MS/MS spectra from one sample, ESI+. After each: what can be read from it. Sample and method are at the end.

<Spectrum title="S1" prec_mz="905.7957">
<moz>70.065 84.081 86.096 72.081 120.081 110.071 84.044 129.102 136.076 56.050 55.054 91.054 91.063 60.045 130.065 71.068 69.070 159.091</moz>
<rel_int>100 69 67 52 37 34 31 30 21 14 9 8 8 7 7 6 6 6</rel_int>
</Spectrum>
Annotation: Small ions: 159.091 C10H11N2+, 136.076 C8H10NO+, 130.065 C9H8N+, 129.102 C6H13N2O+, 120.081 C8H10N+, 110.071 C5H8N3+, 91.054 C7H7+, 86.096 C5H12N+, 84.081 C5H10N+, 84.044 C4H6NO+, 72.081 C4H10N+, 70.065 C4H8N+, 69.070 C5H9+, 60.045 C2H6NO+, 56.050 C3H6N+, 55.054 C4H7+. Formula: undetermined. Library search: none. RT = 5.0 min

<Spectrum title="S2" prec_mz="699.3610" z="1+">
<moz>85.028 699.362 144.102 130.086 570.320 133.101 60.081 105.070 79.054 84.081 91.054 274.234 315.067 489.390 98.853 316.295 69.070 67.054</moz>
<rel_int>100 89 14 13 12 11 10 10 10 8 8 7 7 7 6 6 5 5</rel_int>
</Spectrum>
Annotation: Mass differences fit C5H7NO3 to 570.320. Small ions: 144.102 C7H14NO2+, 133.101 C10H13+, 130.086 C6H12NO2+, 105.070 C8H9+, 91.054 C7H7+, 85.028 C4H5O2+, 84.081 C5H10N+, 79.054 C6H7+, 69.070 C5H9+, 60.081 C3H10N+. Formula: undetermined. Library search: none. RT = 5.3 min

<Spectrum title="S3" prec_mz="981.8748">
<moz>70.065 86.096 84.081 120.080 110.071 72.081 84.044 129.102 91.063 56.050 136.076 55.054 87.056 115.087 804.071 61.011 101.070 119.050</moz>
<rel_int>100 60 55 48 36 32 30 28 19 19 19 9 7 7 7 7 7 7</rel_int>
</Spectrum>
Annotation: Small ions: 136.076 C8H10NO+, 129.102 C6H13N2O+, 120.080 C8H10N+, 115.087 C5H11N2O+, 110.071 C5H8N3+, 101.070 C4H9N2O+, 87.056 C3H7N2O+, 86.096 C5H12N+, 84.081 C5H10N+, 84.044 C4H6NO+, 72.081 C4H10N+, 70.065 C4H8N+, 56.050 C3H6N+, 55.054 C4H7+. Formula: undetermined. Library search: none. RT = 5.3 min

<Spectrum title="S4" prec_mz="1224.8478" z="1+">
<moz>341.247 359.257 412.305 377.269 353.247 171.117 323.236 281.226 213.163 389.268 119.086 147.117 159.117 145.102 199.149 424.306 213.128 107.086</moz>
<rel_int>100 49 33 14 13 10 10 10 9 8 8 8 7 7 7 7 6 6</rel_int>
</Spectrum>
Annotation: Small ions: 171.117 C13H15+, 147.117 C11H15+, 145.102 C11H13+, 119.086 C9H11+, 107.086 C8H11+. Formula: undetermined. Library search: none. RT = 5.8 min

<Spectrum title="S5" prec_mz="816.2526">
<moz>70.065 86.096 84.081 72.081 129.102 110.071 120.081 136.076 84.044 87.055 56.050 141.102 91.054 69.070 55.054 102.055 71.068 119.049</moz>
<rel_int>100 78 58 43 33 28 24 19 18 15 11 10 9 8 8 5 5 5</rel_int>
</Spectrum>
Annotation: Small ions: 141.102 C7H13N2O+, 136.076 C8H10NO+, 129.102 C6H13N2O+, 120.081 C8H10N+, 110.071 C5H8N3+, 102.055 C4H8NO2+, 91.054 C7H7+, 87.055 C3H7N2O+, 86.096 C5H12N+, 84.081 C5H10N+, 84.044 C4H6NO+, 72.081 C4H10N+, 70.065 C4H8N+, 69.070 C5H9+, 56.050 C3H6N+, 55.054 C4H7+. Formula: undetermined. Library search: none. RT = 4.7 min

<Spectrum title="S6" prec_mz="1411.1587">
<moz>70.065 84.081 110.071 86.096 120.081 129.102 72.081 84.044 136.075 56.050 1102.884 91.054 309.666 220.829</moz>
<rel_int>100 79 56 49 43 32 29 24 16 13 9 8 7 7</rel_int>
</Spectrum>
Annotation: Small ions: 136.075 C8H10NO+, 129.102 C6H13N2O+, 120.081 C8H10N+, 110.071 C5H8N3+, 91.054 C7H7+, 86.096 C5H12N+, 84.081 C5H10N+, 84.044 C4H6NO+, 72.081 C4H10N+, 70.065 C4H8N+, 56.050 C3H6N+. Formula: undetermined. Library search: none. RT = 5.0 min

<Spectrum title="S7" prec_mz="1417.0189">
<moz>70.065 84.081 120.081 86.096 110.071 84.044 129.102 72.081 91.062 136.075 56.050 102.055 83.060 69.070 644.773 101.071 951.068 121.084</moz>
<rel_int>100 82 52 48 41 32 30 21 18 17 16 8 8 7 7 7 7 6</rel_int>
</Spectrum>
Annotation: Small ions: 136.075 C8H10NO+, 129.102 C6H13N2O+, 120.081 C8H10N+, 110.071 C5H8N3+, 102.055 C4H8NO2+, 101.071 C4H9N2O+, 86.096 C5H12N+, 84.081 C5H10N+, 84.044 C4H6NO+, 83.060 C4H7N2+, 72.081 C4H10N+, 70.065 C4H8N+, 69.070 C5H9+, 56.050 C3H6N+. Formula: undetermined. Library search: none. RT = 4.9 min

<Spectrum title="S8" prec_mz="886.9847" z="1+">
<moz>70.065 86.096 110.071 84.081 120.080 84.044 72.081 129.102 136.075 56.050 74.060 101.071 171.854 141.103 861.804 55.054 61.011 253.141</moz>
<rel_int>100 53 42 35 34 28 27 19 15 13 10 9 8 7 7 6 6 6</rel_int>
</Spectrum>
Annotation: Small ions: 136.075 C8H10NO+, 129.102 C6H13N2O+, 120.080 C8H10N+, 110.071 C5H8N3+, 101.071 C4H9N2O+, 86.096 C5H12N+, 84.081 C5H10N+, 84.044 C4H6NO+, 74.060 C3H8NO+, 72.081 C4H10N+, 70.065 C4H8N+, 56.050 C3H6N+, 55.054 C4H7+. Formula: undetermined. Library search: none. RT = 5.0 min

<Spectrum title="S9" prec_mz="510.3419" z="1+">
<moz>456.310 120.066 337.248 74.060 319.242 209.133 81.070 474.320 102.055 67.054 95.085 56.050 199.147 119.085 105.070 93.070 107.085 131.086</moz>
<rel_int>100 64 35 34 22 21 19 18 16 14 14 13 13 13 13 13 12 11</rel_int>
<annotation>"C28H42NO4+" "C4H10NO3+" "" "C3H8NO+" "" "C16H17+" "C6H9+" "C28H44NO5+" "C4H8NO2+" "C5H7+" "C7H11+" "C3H6N+" "C15H19+" "C9H11+" "C8H9+" "C7H9+" "C8H11+" "C10H11+"</annotation>
</Spectrum>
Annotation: [M+H]+ of C28H47NO7; probably Thr-CA, CC(O)C(NC(=O)CCC(C)C1CCC2C3C(O)CC4CC(O)CCC4(C)C3CC(O)C12C)C(=O)O or a near isomer. Class: Steroids and steroid derivatives. (p = 0.88). RT = 5.7 min

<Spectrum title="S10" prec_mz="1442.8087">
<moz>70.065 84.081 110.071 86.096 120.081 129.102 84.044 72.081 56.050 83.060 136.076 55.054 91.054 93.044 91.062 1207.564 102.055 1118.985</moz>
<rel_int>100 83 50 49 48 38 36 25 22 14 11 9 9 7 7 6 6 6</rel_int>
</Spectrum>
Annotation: Small ions: 136.076 C8H10NO+, 129.102 C6H13N2O+, 120.081 C8H10N+, 110.071 C5H8N3+, 102.055 C4H8NO2+, 93.044 C5H5N2+, 91.054 C7H7+, 86.096 C5H12N+, 84.081 C5H10N+, 84.044 C4H6NO+, 83.060 C4H7N2+, 72.081 C4H10N+, 70.065 C4H8N+, 56.050 C3H6N+, 55.054 C4H7+. Formula: undetermined. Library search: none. RT = 4.9 min

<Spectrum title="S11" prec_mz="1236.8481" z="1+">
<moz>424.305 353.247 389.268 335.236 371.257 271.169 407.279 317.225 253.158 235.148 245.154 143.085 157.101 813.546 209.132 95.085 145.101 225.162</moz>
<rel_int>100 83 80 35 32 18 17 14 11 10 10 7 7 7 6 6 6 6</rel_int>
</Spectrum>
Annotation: Small ions: 157.101 C12H13+, 145.101 C11H13+, 143.085 C11H11+, 95.085 C7H11+. Formula: undetermined. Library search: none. RT = 5.8 min

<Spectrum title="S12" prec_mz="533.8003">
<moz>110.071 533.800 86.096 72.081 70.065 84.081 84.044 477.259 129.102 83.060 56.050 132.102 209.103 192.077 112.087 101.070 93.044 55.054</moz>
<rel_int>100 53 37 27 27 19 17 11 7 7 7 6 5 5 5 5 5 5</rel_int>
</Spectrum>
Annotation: Small ions: 132.102 C6H14NO2+, 129.102 C6H13N2O+, 112.087 C5H10N3+, 110.071 C5H8N3+, 86.096 C5H12N+, 84.081 C5H10N+, 84.044 C4H6NO+, 83.060 C4H7N2+, 72.081 C4H10N+, 70.065 C4H8N+, 56.050 C3H6N+. Formula: undetermined. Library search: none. RT = 3.9 min

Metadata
Sample origin: Mus musculus
Mass spectrometer: Q Exactive
Extract: 70% methanol
Material: gallbladder
Project: BAAT knockout mouse metabolome
Tags: Mouse, bile acid, BAAT
Accession: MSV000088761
